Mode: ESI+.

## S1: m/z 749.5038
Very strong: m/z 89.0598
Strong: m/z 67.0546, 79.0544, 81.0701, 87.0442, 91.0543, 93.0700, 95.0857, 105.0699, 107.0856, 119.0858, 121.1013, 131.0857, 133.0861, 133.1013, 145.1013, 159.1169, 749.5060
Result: Candidate ion formulas, none certain: C39H73O13+, score 0.67. If right, neutral C39H72O13, [M+H]+. If C39H73O13+: main product ions: 159.1169 C12H15+, 145.1013 C11H13+, 121.1013 C9H13+, 119.0858 C9H11+, 107.0856 C8H11+, 105.0699 C8H9+, 95.0857 C7H11+, 93.0700 C7H9+, 91.0543 C7H7+, 89.0598 C4H9O2+, 87.0442 C4H7O2+, 81.0701 C6H9+, 79.0544 C6H7+, 67.0546 C5H7+. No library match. Elutes at 466 s.

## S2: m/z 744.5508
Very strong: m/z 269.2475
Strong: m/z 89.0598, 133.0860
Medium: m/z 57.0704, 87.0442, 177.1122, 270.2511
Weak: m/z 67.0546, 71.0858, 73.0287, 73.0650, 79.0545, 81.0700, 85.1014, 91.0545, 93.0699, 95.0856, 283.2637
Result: Low-mass fragments fit 89.0598 C4H9O2+, 87.0442 C4H7O2+, 57.0704 C4H9+. Possible markers: 89.0598 (polyethylene glycol unit). No confident formula. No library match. Elutes at 466 s.

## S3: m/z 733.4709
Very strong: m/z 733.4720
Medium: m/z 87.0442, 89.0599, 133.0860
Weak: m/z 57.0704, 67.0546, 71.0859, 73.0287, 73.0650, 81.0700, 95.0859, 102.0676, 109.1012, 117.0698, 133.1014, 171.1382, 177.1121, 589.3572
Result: Tentative composition C36H70NaO13+. This ion alone may not settle the call. Elutes at 461 s.
Assigned peaks: 57.0704 C4H9+; 67.0546 C5H7+; 71.0859 C5H11+; 73.0287 C3H5O2+; 73.0650 C4H9O+; 81.0700 C6H9+; 87.0442 C4H7O2+; 89.0599 C4H9O2+; 95.0859 C7H11+; 109.1012 C8H13+; 117.0698 C9H9+; 171.1382 C10H19O2+; 589.3572 C28H54NaO11+; 733.4720 precursor

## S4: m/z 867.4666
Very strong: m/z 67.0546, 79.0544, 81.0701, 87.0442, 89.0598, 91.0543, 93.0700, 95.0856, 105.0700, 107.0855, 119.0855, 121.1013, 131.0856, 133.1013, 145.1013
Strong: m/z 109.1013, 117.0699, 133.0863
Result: Low-mass fragments fit 145.1013 C11H13+, 121.1013 C9H13+, 119.0855 C9H11+, 117.0699 C9H9+, 109.1013 C8H13+, 107.0855 C8H11+, 105.0700 C8H9+, 95.0856 C7H11+, 93.0700 C7H9+, 91.0543 C7H7+, 89.0598 C4H9O2+, 87.0442 C4H7O2+, 81.0701 C6H9+, 79.0544 C6H7+, 67.0546 C5H7+. Possible markers: 91.0543 (benzyl or tropylium), 89.0598 (polyethylene glycol unit). No confident formula. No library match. Elutes at 469 s.

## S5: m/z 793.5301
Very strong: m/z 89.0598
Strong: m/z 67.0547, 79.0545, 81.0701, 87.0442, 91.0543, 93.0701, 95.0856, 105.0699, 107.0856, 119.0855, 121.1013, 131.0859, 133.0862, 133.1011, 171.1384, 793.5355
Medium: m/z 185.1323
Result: Low-mass fragments fit 171.1384 C10H19O2+, 121.1013 C9H13+, 119.0855 C9H11+, 107.0856 C8H11+, 105.0699 C8H9+, 95.0856 C7H11+, 93.0701 C7H9+, 91.0543 C7H7+, 89.0598 C4H9O2+, 87.0442 C4H7O2+, 81.0701 C6H9+, 79.0545 C6H7+, 67.0547 C5H7+. Possible markers: 91.0543 (benzyl or tropylium), 89.0598 (polyethylene glycol unit). No confident formula. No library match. Elutes at 464 s.

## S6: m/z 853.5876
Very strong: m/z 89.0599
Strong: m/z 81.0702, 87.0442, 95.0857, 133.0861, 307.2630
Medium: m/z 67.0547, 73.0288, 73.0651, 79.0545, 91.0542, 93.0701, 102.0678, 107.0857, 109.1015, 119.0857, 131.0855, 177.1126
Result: Tentative composition C42H86NaO15+. This ion alone may not settle the call. Elutes at 462 s.
Assigned peaks: 67.0547 C5H7+; 73.0288 C3H5O2+; 73.0651 C4H9O+; 79.0545 C6H7+; 81.0702 C6H9+; 87.0442 C4H7O2+; 89.0599 C4H9O2+; 91.0542 C7H7+; 93.0701 C7H9+; 95.0857 C7H11+; 107.0857 C8H11+; 109.1015 C8H13+; 119.0857 C9H11+; 307.2630 C20H35O2+

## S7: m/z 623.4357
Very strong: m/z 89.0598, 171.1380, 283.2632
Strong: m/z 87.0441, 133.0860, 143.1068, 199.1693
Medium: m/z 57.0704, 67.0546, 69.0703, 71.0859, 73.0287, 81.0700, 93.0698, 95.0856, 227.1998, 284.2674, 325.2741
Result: Ion C32H63O11+, likely [M+H]+ of C32H62O11; structure open. Elutes at 468 s.
Assigned peaks: 57.0704 C4H9+; 67.0546 C5H7+; 69.0703 C5H9+; 71.0859 C5H11+; 73.0287 C3H5O2+; 81.0700 C6H9+; 87.0441 C4H7O2+; 89.0598 C4H9O2+; 93.0698 C7H9+; 95.0856 C7H11+; 143.1068 C8H15O2+; 171.1380 C10H19O2+; 199.1693 C12H23O2+; 227.1998 C14H27O2+; 283.2632 C18H35O2+; 325.2741 C20H37O3+

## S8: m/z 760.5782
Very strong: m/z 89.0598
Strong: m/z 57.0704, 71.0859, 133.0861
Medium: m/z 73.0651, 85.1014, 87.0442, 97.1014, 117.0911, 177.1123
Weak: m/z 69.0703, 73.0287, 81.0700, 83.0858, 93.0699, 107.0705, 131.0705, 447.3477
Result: [M+NH4]+ of C38H78O13; a weak lead is CCCCCCCCCCCCCCOCCOCCOCCOCCOCCOCCOCCOCCOCCOCCOCCOCCO or something close to it. Class: Organooxygen compounds. Elutes at 464 s.
Assigned peaks: 57.0704 C4H9+; 69.0703 C5H9+; 71.0859 C5H11+; 73.0651 C4H9O+; 83.0858 C6H11+; 85.1014 C6H13+; 87.0442 C4H7O2+; 89.0598 C4H9O2+; 97.1014 C7H13+; 117.0911 C6H13O2+
Chance of each structure for C38H78O13 [M+NH4]+: CCCCCCCCCCCCCCOCCOCCOCCOCCOCCOCCOCCOCCOCCOCCOCCOCCO (0.52); none of these (0.48)

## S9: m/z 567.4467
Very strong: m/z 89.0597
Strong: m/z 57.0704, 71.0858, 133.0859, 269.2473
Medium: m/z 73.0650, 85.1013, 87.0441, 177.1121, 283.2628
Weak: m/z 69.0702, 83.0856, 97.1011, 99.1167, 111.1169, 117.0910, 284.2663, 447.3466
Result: The ion is C30H63O9+. Class: Organooxygen compounds. A better scan would help confirm this. Elutes at 471 s.
Assigned peaks: 57.0704 C4H9+; 69.0702 C5H9+; 71.0858 C5H11+; 73.0650 C4H9O+; 83.0856 C6H11+; 85.1013 C6H13+; 87.0441 C4H7O2+; 89.0597 C4H9O2+; 97.1011 C7H13+; 117.0910 C6H13O2+; 269.2473 C17H33O2+; 283.2628 C18H35O2+

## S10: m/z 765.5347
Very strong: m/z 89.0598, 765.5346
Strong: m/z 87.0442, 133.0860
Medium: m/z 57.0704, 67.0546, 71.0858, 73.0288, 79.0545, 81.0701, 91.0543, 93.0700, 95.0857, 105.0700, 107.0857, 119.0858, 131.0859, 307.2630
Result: Tentative composition C38H78NaO13+. This ion alone may not settle the call. Elutes at 463 s.
Assigned peaks: 57.0704 C4H9+; 67.0546 C5H7+; 71.0858 C5H11+; 73.0288 C3H5O2+; 79.0545 C6H7+; 81.0701 C6H9+; 87.0442 C4H7O2+; 89.0598 C4H9O2+; 91.0543 C7H7+; 93.0700 C7H9+; 95.0857 C7H11+; 105.0700 C8H9+; 107.0857 C8H11+; 119.0858 C9H11+; 307.2630 C20H35O2+; 765.5346 precursor

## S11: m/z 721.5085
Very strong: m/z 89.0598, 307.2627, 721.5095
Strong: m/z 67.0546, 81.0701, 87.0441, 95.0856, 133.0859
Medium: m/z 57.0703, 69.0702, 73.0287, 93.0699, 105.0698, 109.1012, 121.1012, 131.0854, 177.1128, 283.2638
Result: Tentative composition C38H73O12+. This ion alone may not settle the call. Elutes at 467 s.
Assigned peaks: 57.0703 C4H9+; 67.0546 C5H7+; 69.0702 C5H9+; 73.0287 C3H5O2+; 81.0701 C6H9+; 87.0441 C4H7O2+; 89.0598 C4H9O2+; 93.0699 C7H9+; 95.0856 C7H11+; 105.0698 C8H9+; 109.1012 C8H13+; 121.1012 C9H13+; 283.2638 C18H35O2+; 307.2627 C20H35O2+; 721.5095 precursor

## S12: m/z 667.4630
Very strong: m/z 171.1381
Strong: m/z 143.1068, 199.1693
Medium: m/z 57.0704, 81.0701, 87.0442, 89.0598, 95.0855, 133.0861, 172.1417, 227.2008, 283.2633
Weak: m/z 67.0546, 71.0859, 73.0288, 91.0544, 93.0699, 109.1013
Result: [M+H]+ of C34H66O12; a weak lead is CCCCC(CC)C(=O)OCCOCCOCCOCCOCCOCCOCCOCCOCCOC(=O)C(CC)CCCC or something close to it. Elutes at 465 s.
Assigned peaks: 57.0704 C4H9+; 67.0546 C5H7+; 71.0859 C5H11+; 73.0288 C3H5O2+; 81.0701 C6H9+; 87.0442 C4H7O2+; 89.0598 C4H9O2+; 93.0699 C7H9+; 95.0855 C7H11+; 143.1068 C8H15O2+; 171.1381 C10H19O2+; 199.1693 C12H23O2+; 227.2008 C14H27O2+; 283.2633 C18H35O2+

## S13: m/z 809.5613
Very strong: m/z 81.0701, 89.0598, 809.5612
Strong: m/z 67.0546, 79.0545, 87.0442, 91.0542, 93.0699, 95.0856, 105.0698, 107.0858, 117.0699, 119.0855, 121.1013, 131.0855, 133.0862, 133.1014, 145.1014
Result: Ion C40H82NaO14+, likely [M+Na]+ of C40H82O14; structure open. Class: Organooxygen compounds. This ion alone may not settle the call. Elutes at 462 s.
Assigned peaks: 67.0546 C5H7+; 79.0545 C6H7+; 81.0701 C6H9+; 87.0442 C4H7O2+; 89.0598 C4H9O2+; 91.0542 C7H7+; 93.0699 C7H9+; 95.0856 C7H11+; 105.0698 C8H9+; 107.0858 C8H11+; 117.0699 C9H9+; 119.0855 C9H11+; 121.1013 C9H13+; 145.1014 C11H13+; 809.5612 precursor

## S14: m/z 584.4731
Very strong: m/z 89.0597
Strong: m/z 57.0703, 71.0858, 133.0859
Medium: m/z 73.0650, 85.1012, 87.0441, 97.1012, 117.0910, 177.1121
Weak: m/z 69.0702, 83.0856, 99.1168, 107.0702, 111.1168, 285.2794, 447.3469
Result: [M+NH4]+ of C30H62O9; a weak lead is CCCCCCCCCCCCCCOCCOCCOCCOCCOCCOCCOCCOCCO or something close to it. Class: Organooxygen compounds. Elutes at 470 s.
Assigned peaks: 57.0703 C4H9+; 71.0858 C5H11+; 73.0650 C4H9O+; 83.0856 C6H11+; 85.1012 C6H13+; 87.0441 C4H7O2+; 89.0597 C4H9O2+; 97.1012 C7H13+; 117.0910 C6H13O2+
Chance of each structure for C30H62O9 [M+NH4]+: CCCCCCCCCCCCCCOCCOCCOCCOCCOCCOCCOCCOCCO (0.50); none of these (0.50)

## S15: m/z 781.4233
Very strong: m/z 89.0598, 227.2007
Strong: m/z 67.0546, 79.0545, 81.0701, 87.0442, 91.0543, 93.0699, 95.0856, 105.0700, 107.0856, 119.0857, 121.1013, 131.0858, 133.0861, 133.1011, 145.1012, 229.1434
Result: Low-mass fragments fit 145.1012 C11H13+, 121.1013 C9H13+, 119.0857 C9H11+, 107.0856 C8H11+, 105.0700 C8H9+, 95.0856 C7H11+, 93.0699 C7H9+, 91.0543 C7H7+, 89.0598 C4H9O2+, 87.0442 C4H7O2+, 81.0701 C6H9+, 79.0545 C6H7+, 67.0546 C5H7+. Possible markers: 91.0543 (benzyl or tropylium), 89.0598 (polyethylene glycol unit). No confident formula. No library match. Elutes at 463 s.

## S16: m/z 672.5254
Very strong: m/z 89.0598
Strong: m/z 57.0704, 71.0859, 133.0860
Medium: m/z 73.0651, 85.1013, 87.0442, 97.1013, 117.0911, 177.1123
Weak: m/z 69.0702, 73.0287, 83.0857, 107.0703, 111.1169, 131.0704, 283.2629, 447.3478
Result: [M+NH4]+ of C34H70O11; a weak lead is CCCCCCCCCCCCCCOCCOCCOCCOCCOCCOCCOCCOCCOCCOCCO or something close to it. Class: Organooxygen compounds. Elutes at 466 s.
Assigned peaks: 57.0704 C4H9+; 71.0859 C5H11+; 73.0651 C4H9O+; 83.0857 C6H11+; 85.1013 C6H13+; 87.0442 C4H7O2+; 89.0598 C4H9O2+; 97.1013 C7H13+; 117.0911 C6H13O2+
Chance of each structure for C34H70O11 [M+NH4]+: CCCCCCCCCCCCCCOCCOCCOCCOCCOCCOCCOCCOCCOCCOCCO (0.60); none of these (0.40)

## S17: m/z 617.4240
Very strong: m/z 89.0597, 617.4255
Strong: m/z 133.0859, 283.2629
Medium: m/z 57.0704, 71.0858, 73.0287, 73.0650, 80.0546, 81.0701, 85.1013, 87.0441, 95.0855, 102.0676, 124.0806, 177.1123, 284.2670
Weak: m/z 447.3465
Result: Ion C31H62NaO10+, likely [M+Na]+ of C31H62O10; structure open. This ion alone may not settle the call. Elutes at 470 s.
Assigned peaks: 57.0704 C4H9+; 71.0858 C5H11+; 73.0287 C3H5O2+; 73.0650 C4H9O+; 81.0701 C6H9+; 85.1013 C6H13+; 87.0441 C4H7O2+; 89.0597 C4H9O2+; 95.0855 C7H11+; 283.2629 C18H35O2+; 447.3465 C28H47O4+; 617.4255 precursor

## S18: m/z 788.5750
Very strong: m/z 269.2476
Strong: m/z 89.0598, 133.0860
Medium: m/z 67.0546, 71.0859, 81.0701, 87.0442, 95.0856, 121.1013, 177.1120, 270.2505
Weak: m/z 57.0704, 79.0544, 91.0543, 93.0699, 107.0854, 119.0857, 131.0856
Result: Tentative composition C39H82NO14+. Elutes at 464 s.
Assigned peaks: 57.0704 C4H9+; 67.0546 C5H7+; 71.0859 C5H11+; 79.0544 C6H7+; 81.0701 C6H9+; 87.0442 C4H7O2+; 89.0598 C4H9O2+; 93.0699 C7H9+; 95.0856 C7H11+; 119.0857 C9H11+; 121.1013 C9H13+; 269.2476 C17H33O2+
Chance of each structure for C39H78O14 [M+NH4]+: CCCCCCCCCCCCCCC(=O)OCCOCCOCCOCCOCCOCCOCCOCCOCCOCCOCCOCCO (0.47); none of these (0.53)

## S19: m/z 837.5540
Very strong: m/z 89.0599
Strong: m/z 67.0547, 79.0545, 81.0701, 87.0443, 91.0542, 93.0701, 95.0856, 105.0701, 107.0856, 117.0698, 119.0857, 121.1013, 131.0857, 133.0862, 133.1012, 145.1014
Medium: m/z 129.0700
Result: Low-mass fragments fit 145.1014 C11H13+, 129.0700 C10H9+, 121.1013 C9H13+, 119.0857 C9H11+, 117.0698 C9H9+, 107.0856 C8H11+, 105.0701 C8H9+, 95.0856 C7H11+, 93.0701 C7H9+, 91.0542 C7H7+, 89.0599 C4H9O2+, 87.0443 C4H7O2+, 81.0701 C6H9+, 79.0545 C6H7+, 67.0547 C5H7+. Possible markers: 91.0542 (benzyl or tropylium), 89.0599 (polyethylene glycol unit). No confident formula. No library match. Elutes at 462 s.

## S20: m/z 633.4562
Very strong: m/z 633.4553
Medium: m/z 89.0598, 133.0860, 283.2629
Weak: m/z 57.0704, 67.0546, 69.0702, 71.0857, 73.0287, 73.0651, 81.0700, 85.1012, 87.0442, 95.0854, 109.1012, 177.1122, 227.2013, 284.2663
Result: Ion C32H66NaO10+, likely [M+Na]+ of C32H66O10; structure open. Class: Organooxygen compounds. This ion alone may not settle the call. Elutes at 468 s.
Assigned peaks: 57.0704 C4H9+; 67.0546 C5H7+; 69.0702 C5H9+; 71.0857 C5H11+; 73.0287 C3H5O2+; 73.0651 C4H9O+; 81.0700 C6H9+; 85.1012 C6H13+; 87.0442 C4H7O2+; 89.0598 C4H9O2+; 95.0854 C7H11+; 109.1012 C8H13+; 227.2013 C14H27O2+; 283.2629 C18H35O2+; 633.4553 precursor

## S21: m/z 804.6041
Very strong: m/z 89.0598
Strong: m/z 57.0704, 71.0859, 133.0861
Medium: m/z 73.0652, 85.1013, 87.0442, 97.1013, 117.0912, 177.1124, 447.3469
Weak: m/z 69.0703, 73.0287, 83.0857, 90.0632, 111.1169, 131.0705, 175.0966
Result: [M+NH4]+ of C40H82O14; a weak lead is CCCCCCCCCCCCCCOCCOCCOCCOCCOCCOCCOCCOCCOCCOCCOCCOCCOCCO or something close to it. Class: Organooxygen compounds. Elutes at 462 s.
Assigned peaks: 57.0704 C4H9+; 71.0859 C5H11+; 73.0652 C4H9O+; 83.0857 C6H11+; 85.1013 C6H13+; 87.0442 C4H7O2+; 89.0598 C4H9O2+; 97.1013 C7H13+; 117.0912 C6H13O2+; 131.0705 C6H11O3+
Chance of each structure for C40H82O14 [M+NH4]+: CCCCCCCCCCCCCCOCCOCCOCCOCCOCCOCCOCCOCCOCCOCCOCCOCCOCCO (0.51); none of these (0.49)

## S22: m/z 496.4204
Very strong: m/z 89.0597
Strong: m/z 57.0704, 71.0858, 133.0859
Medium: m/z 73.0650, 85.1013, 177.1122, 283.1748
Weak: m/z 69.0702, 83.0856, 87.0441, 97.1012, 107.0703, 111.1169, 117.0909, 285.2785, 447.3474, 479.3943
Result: [M+NH4]+ of C26H54O7; a weak lead is 3,6,9,12,15,18-Hexaoxadotriacontan-1-ol, CCCCCCCCCCCCCCOCCOCCOCCOCCOCCOCCO or something close to it. Class: Organooxygen compounds. Elutes at 473 s.
Assigned peaks: 57.0704 C4H9+; 71.0858 C5H11+; 73.0650 C4H9O+; 83.0856 C6H11+; 85.1013 C6H13+; 97.1012 C7H13+; 283.1748 C12H27O7+; 479.3943 C26H55O7+
Chance of each structure for C26H54O7 [M+NH4]+: 3,6,9,12,15,18-Hexaoxadotriacontan-1-ol, CCCCCCCCCCCCCCOCCOCCOCCOCCOCCOCCO (0.59); none of these (0.41)

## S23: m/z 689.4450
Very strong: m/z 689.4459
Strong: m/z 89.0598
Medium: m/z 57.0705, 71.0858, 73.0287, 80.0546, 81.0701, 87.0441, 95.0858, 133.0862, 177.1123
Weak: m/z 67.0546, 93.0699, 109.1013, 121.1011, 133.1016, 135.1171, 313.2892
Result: Tentative composition C34H66NaO12+. A better scan would help confirm this. Elutes at 464 s.
Assigned peaks: 57.0705 C4H9+; 67.0546 C5H7+; 71.0858 C5H11+; 73.0287 C3H5O2+; 81.0701 C6H9+; 87.0441 C4H7O2+; 89.0598 C4H9O2+; 93.0699 C7H9+; 95.0858 C7H11+; 109.1013 C8H13+; 121.1011 C9H13+; 135.1171 C10H15+; 313.2892 C23H37+; 689.4459 precursor

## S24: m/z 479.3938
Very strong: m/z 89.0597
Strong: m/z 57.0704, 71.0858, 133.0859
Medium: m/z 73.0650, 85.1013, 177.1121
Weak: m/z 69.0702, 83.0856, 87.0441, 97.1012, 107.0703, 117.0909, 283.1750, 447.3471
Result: [M+H]+ of C26H54O7; a weak lead is 3,6,9,12,15,18-Hexaoxadotriacontan-1-ol, CCCCCCCCCCCCCCOCCOCCOCCOCCOCCOCCO or something close to it. Class: Organooxygen compounds. Elutes at 473 s.
Assigned peaks: 57.0704 C4H9+; 71.0858 C5H11+; 73.0650 C4H9O+; 85.1013 C6H13+; 97.1012 C7H13+
Chance of each structure for C26H54O7 [M+H]+: 3,6,9,12,15,18-Hexaoxadotriacontan-1-ol, CCCCCCCCCCCCCCOCCOCCOCCOCCOCCOCCO (0.67); none of these (0.33)

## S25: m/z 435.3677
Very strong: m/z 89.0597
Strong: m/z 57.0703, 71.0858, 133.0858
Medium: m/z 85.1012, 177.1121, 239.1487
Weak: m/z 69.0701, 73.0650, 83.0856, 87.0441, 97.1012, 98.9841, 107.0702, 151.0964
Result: [M+H]+ of C24H50O6; a weak lead is CCCCCCCCCCCCCCOCCOCCOCCOCCOCCO or something close to it. Class: Organooxygen compounds. Elutes at 475 s.
Assigned peaks: 57.0703 C4H9+; 71.0858 C5H11+; 73.0650 C4H9O+; 85.1012 C6H13+; 239.1487 C10H23O6+
Chance of each structure for C24H50O6 [M+H]+: CCCCCCCCCCCCCCOCCOCCOCCOCCOCCO (0.54); none of these (0.46)

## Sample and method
Species: Homo sapiens
Acquired on: Q Exactive
Swab type: S1
Method: C18 RP-UHPLC Q Exactive positive
Extract: 90% methanol
Material: feces
Dataset: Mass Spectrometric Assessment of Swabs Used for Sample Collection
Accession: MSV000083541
